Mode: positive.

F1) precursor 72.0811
72.0810 ... 570 <C4H10N+ precursor>
68.5267 ... 38
60.9580 ... 26
59.5215 ... 108
57.0578 ... 185
56.0581 ... 40
56.0499 ... 43 <C3H6N+ (CH4 lost)>
55.0547 ... 999 <C4H7+ (NH3 lost)>
53.0390 ... 23
ID: Tentative composition C4H10N+. Possibly formed in the source. Estimated probability 0.87. Retention time: 48 s.

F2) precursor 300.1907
300.1911 ... 166 <C14H26N3O4+ precursor>
230.1578 ... 126
229.1544 ... 733 <C11H21N2O3+ (C3H5NO lost)>
213.1600 ... 122 <C11H21N2O2+ (C3H5NO2 lost)>
187.1080 ... 203 <C8H15N2O3+>
185.1649 ... 327 <C10H21N2O+>
169.0971 ... 319 <C8H13N2O2+>
141.1024 ... 401 <C7H13N2O+>
136.0619 ... 225
116.0705 ... 174 <C5H10NO2+>
102.0913 ... 201 <C5H12NO+>
86.0964 ... 813 <C5H12N+>
72.0810 ... 293 <C4H10N+>
70.0654 ... 999 <C4H8N+>
ID: Tentatively Ala-Pro-Ile, CCC(C)C(NC(=O)C1CCCN1C(=O)C(C)N)C(=O)O or a related isomer (C14H25N3O4, [M+H]+). Likely class: Carboxylic acids and derivatives. Estimated probability 0.51. Retention time: 70 s.
Possible structures for C14H25N3O4 [M+H]+ (probability): Ala-Pro-Ile, CCC(C)C(NC(=O)C1CCCN1C(=O)C(C)N)C(=O)O: 0.10; Ala-Pro-Leu, CC(C)CC(NC(=O)C1CCCN1C(=O)C(C)N)C(=O)O: 0.05; other: 0.85

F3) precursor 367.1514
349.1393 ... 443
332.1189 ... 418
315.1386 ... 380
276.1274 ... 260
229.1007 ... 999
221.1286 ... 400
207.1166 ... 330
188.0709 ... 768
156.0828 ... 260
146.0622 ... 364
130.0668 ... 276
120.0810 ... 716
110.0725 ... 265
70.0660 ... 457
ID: Likely formula C17H22N2O7 ([M+H]+, ion C17H23N2O7+). Retention time: 63 s.

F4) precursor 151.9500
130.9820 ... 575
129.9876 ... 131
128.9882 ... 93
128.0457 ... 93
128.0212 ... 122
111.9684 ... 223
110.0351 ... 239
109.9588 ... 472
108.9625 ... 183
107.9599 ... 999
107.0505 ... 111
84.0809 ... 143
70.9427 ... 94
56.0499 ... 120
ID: Likely inorganic or metal-containing ion. This scan alone may not settle the call. Estimated probability 0.78. Retention time: 51 s.

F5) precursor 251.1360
251.1365 ... 546 <C11H20N2NaO3+ precursor>
208.9841 ... 982
207.9833 ... 396
166.0861 ... 640 <C9H12NO2+ (C2H8NNaO lost)>
154.0840 ... 341 <C6H13NNaO2+ (C5H7NO lost)>
138.0528 ... 403 <C5H9NNaO2+>
137.0459 ... 707
129.1023 ... 388 <C6H13N2O+>
120.0808 ... 533 <C8H10N+>
86.0965 ... 999 <C5H12N+>
84.0809 ... 509 <C5H10N+>
72.0810 ... 413 <C4H10N+>
70.0654 ... 381 <C4H8N+>
60.0448 ... 502 <C2H6NO+>
ID: Likely formula C11H20N2O3 ([M+Na]+, ion C11H20N2NaO3+). Likely class: Carboxylic acids and derivatives. Estimated probability 0.76. Retention time: 52 s.

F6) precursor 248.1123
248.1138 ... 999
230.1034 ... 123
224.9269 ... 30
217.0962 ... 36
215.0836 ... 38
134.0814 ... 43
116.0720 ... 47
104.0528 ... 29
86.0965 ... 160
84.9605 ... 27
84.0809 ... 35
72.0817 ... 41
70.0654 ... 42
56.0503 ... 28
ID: Likely formula C11H13N5O2 ([M+H]+, ion C11H14N5O2+). Retention time: 66 s.

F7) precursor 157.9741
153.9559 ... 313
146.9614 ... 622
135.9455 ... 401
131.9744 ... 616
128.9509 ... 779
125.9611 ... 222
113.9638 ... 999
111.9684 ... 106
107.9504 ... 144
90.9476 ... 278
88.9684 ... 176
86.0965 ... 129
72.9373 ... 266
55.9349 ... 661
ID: Likely inorganic or metal-containing ion. Estimated probability 0.80. Retention time: 54 s.

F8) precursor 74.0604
74.0602 ... 999 <C3H8NO+ precursor>
71.0299 ... 59
71.0262 ... 12
59.5219 ... 60
58.9984 ... 10
58.0659 ... 13
58.0294 ... 42 <C2H4NO+ (CH4 lost)>
57.0339 ... 236 <C3H5O+ (NH3 lost)>
56.9652 ... 139
56.0499 ... 481 <C3H6N+ (H2O lost)>
55.0547 ... 90
ID: Likely formula C3H7NO ([M+H]+, ion C3H8NO+). Estimated probability 0.98. Retention time: 67 s.
Possible structures for C3H7NO [M+H]+ (probability): Aminoacetone, CC(=O)CN: 0.26; Propanamide, CCC(N)=O: 0.04; 3-Aminopropanal, NCCC=O: 0.03; other: 0.67

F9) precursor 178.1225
178.1227 ... 999 <C11H16NO+ precursor>
172.9525 ... 140
155.9769 ... 116
149.9848 ... 62
131.9745 ... 140
130.0863 ... 104
119.0492 ... 452 <C8H7O+ (C3H9N lost)>
104.0529 ... 72
91.0542 ... 116 <C7H7+ (C4H9NO lost)>
88.0215 ... 62
86.0964 ... 124 <C5H12N+ (C6H4O lost)>
84.0808 ... 142 <C5H10N+ (C6H6O lost)>
70.0653 ... 57 <C4H8N+>
58.0655 ... 204 <C3H8N+>
ID: Likely formula C11H15NO ([M+H]+, ion C11H16NO+). Estimated probability 0.82. Retention time: 62 s.

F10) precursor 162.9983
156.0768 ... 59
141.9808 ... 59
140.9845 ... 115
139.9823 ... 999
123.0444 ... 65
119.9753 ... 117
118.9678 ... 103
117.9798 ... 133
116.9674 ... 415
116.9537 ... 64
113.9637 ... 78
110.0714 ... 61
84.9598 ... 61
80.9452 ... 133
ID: Likely inorganic or metal-containing ion. Estimated probability 0.80. Retention time: 52 s.

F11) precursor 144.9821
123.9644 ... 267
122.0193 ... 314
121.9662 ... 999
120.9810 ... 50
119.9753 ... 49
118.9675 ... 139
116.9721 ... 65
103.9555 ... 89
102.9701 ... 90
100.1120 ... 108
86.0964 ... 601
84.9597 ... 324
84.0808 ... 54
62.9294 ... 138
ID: Likely inorganic or metal-containing ion. Estimated probability 0.80. Retention time: 57 s.

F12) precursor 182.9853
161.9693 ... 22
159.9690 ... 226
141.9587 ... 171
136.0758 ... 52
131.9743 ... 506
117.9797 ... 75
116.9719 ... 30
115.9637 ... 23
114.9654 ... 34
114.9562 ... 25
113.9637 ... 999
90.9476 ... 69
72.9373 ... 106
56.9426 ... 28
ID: Likely inorganic or metal-containing ion. Estimated probability 0.80. Retention time: 56 s.

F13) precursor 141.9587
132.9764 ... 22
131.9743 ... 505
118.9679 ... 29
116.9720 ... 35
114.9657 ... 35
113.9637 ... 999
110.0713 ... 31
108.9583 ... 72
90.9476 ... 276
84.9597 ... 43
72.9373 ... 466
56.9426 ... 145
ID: Likely inorganic or metal-containing ion. Estimated probability 0.80. Retention time: 58 s.

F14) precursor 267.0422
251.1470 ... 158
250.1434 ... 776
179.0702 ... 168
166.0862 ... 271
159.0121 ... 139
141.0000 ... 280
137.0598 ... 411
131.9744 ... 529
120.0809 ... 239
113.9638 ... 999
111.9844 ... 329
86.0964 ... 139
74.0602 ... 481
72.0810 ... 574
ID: Probably not a sample metabolite as such: iron adduct ion, FeC10H15N2O3+. Estimated probability 0.78. Retention time: 64 s.

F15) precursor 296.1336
296.1333 ... 219 <C12H18N5O4+ precursor>
280.1177 ... 26
234.1127 ... 20
165.0972 ... 87
164.0931 ... 999 <C7H10N5+>
136.0620 ... 123 <C5H6N5+>
122.0715 ... 37
120.0813 ... 23
86.0965 ... 82 <C5H12N+>
84.0810 ... 25
70.0655 ... 22
ID: Tentatively N6,N6-Dimethyladenosine, CN(C)c1ncnc2c1ncn2C1OC(CO)C(O)C1O or a related isomer (C12H17N5O4, [M+H]+). Likely class: Purine nucleosides. Estimated probability 0.66. Retention time: 67 s.
Possible structures for C12H17N5O4 [M+H]+ (probability): n6-ethyladenosine, CCNc1ncnc2c1ncn2C1OC(CO)C(O)C1O: 0.30; N6,N6-Dimethyladenosine, CN(C)c1ncnc2c1ncn2C1OC(CO)C(O)C1O: 0.07; other: 0.63

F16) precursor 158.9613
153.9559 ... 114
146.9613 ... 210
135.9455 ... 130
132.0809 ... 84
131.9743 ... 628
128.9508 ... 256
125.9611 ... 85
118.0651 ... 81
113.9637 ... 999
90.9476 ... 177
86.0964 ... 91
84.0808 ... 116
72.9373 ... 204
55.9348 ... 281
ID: Likely inorganic or metal-containing ion. Estimated probability 0.80. Retention time: 65 s.

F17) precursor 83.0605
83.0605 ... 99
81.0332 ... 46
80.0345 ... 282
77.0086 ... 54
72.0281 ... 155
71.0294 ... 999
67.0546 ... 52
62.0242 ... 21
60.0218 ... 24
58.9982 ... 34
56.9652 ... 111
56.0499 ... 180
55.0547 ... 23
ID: Ion formula C4H7N2+; adduct and structure open. Possibly formed in the source. Some main peaks are unassigned, so the spectrum may be mixed. Retention time: 50 s.

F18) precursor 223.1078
200.9726 ... 134
177.9564 ... 106
177.1022 ... 206 <C10H13N2O+ (CH2O2 lost)>
167.0899 ... 81
166.0863 ... 617 <C9H12NO2+ (C2H3NO lost)>
159.9691 ... 34
156.9838 ... 49
155.9747 ... 176
129.1022 ... 43
121.0843 ... 115
120.0809 ... 999 <C8H10N+>
113.9638 ... 51
86.0964 ... 76 <C5H12N+>
84.0809 ... 70 <C5H10N+>
ID: [M+H]+ of C11H14N2O3; probably Glycyl-phenylalanine, NCC(=O)NC(Cc1ccccc1)C(=O)O or a near isomer. Likely class: Carboxylic acids and derivatives. Estimated probability 0.87. Retention time: 69 s.
Possible structures for C11H14N2O3 [M+H]+ (probability): Glycyl-phenylalanine, NCC(=O)NC(Cc1ccccc1)C(=O)O: 0.87; other: 0.13

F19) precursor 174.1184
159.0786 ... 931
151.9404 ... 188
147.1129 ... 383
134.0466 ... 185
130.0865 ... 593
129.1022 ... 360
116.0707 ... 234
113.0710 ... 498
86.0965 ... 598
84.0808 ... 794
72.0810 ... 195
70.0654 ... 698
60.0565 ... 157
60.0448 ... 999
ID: No formula scored well. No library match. Retention time: 58 s.

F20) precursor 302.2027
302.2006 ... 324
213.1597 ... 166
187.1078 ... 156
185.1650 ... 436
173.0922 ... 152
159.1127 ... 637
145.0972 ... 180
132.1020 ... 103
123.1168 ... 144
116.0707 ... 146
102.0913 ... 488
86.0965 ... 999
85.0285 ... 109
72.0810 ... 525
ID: By mass alone: 86.0965 C5H12N+, 85.0285 C4H5O2+, 72.0810 C4H10N+. Commonly read as 86.0965 (leucine or isoleucine immonium), though other structures fit. No formula scored well. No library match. Retention time: 66 s.

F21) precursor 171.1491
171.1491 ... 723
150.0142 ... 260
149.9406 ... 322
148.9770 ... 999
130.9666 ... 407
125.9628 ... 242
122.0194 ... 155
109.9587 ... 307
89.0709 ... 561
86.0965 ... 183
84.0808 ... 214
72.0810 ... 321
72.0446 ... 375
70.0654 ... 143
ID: Ion formula C9H19N2O+; adduct and structure open. This scan alone may not settle the call. Some main peaks are unassigned, so the spectrum may be mixed. Retention time: 60 s.

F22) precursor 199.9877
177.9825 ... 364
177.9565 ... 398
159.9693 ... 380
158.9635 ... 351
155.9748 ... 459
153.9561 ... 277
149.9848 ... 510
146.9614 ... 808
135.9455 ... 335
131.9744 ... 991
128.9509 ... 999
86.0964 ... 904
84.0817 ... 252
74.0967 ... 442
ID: Probably not a sample metabolite as such: iron adduct ion, FeC5H8N2O3+. Estimated probability 0.96. Retention time: 63 s.

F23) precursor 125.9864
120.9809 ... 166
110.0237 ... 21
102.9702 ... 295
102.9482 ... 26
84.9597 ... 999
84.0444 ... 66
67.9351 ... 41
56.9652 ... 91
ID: Probably not a sample metabolite as such: calcium adduct ion, CaC3H4NO2+. Estimated probability 0.65. Retention time: 64 s.

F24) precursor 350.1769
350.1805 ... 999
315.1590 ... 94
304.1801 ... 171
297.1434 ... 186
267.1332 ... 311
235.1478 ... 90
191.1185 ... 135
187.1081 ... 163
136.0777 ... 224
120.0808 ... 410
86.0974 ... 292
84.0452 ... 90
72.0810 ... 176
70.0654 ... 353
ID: By mass alone: 120.0808 C8H10N+, 84.0452 C4H6NO+, 72.0810 C4H10N+, 70.0654 C4H8N+. Commonly read as 120.0808 (phenylalanine immonium), 84.0452 (glutamate or glutamine fragment), 70.0654 (proline immonium), though other structures fit. No formula scored well. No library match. Retention time: 55 s.

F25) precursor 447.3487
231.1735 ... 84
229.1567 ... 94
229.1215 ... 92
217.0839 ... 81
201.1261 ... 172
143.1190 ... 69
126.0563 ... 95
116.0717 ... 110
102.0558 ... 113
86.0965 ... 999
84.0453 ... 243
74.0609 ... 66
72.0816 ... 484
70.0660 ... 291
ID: By mass alone: 102.0558 C4H8NO2+, 86.0965 C5H12N+, 74.0609 C3H8NO+, 72.0816 C4H10N+, 70.0660 C4H8N+. Commonly read as 86.0965 (leucine or isoleucine immonium), 70.0660 (proline immonium), though other structures fit. No formula scored well. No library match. Retention time: 60 s.

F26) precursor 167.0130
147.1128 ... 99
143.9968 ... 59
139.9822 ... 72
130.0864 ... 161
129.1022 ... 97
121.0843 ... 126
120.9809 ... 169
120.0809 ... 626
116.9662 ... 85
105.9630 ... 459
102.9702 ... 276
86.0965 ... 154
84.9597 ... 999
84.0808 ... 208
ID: Likely inorganic or metal-containing ion. This scan alone may not settle the call. Estimated probability 0.78. Retention time: 68 s.

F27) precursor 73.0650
73.0650 ... 253 <C4H9O+ precursor>
71.0293 ... 39
59.5215 ... 34
58.0417 ... 29
57.0578 ... 90
57.0340 ... 53 <C3H5O+ (CH4 lost)>
56.0580 ... 67
56.0499 ... 170
55.0547 ... 999 <C4H7+ (H2O lost)>
53.0391 ... 23
ID: Likely formula C4H8O ([M+H]+, ion C4H9O+). Likely class: Organooxygen compounds. Estimated probability 0.99. Retention time: 50 s.
Possible structures for C4H8O [M+H]+ (probability): 2-methylpropanal, CC(C)C=O: 0.39; Butanone, CCC(C)=O: 0.11; other: 0.50

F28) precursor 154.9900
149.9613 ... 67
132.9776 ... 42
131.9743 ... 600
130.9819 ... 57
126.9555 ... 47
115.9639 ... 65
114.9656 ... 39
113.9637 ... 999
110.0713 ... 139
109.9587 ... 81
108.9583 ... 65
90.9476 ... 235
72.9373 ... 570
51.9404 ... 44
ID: Likely inorganic or metal-containing ion. Estimated probability 0.80. Retention time: 58 s.

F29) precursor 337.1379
319.1286 ... 336 <C16H19N2O5+ (H2O lost)>
302.1063 ... 617
301.1226 ... 266
229.0969 ... 952 <C13H13N2O2+>
202.0866 ... 258 <C12H12NO2+>
188.0733 ... 999
188.0567 ... 275
182.0814 ... 280 <C9H12NO3+>
146.0602 ... 516 <C9H8NO+>
130.0653 ... 313 <C9H8N+>
129.1024 ... 530 <C6H13N2O+>
120.0808 ... 699 <C8H10N+>
86.0965 ... 669 <C5H12N+>
72.0810 ... 459 <C4H10N+>
ID: Likely formula C16H20N2O6 ([M+H]+, ion C16H21N2O6+). This scan alone may not settle the call. Estimated probability 0.84. Retention time: 69 s.
Possible structures for C16H20N2O6 [M+H]+ (probability): NC(Cc1cn(C2OCC(O)C(O)C2O)c2ccccc12)C(=O)O: 0.07; NC(Cc1c(C2OCC(O)C(O)C2O)[nH]c2ccccc12)C(=O)O: 0.06; NC(Cc1cn(C2OC(CO)C(O)C2O)c2ccccc12)C(=O)O (in silico): 0.04; O=C(O)C1Cc2c([nH]c3ccccc23)C(C(O)C(O)C(O)CO)N1: 0.04; other: 0.79

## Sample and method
Species: Mus musculus
MS platform: Q-Exactive
Preparation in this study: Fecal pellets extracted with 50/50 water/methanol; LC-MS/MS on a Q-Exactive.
Run details: material: feces; cage: 3; time: collection 8; setting: On counter; dose: 8 weeks; latitude and longitude as deposited: 32.84 N, 117.26 W; treatment: room air control; medium: high-fat diet; genotype: LDLR knockout; extract: 50/50 water/methanol
Title: Mouse Fecal Metabolites
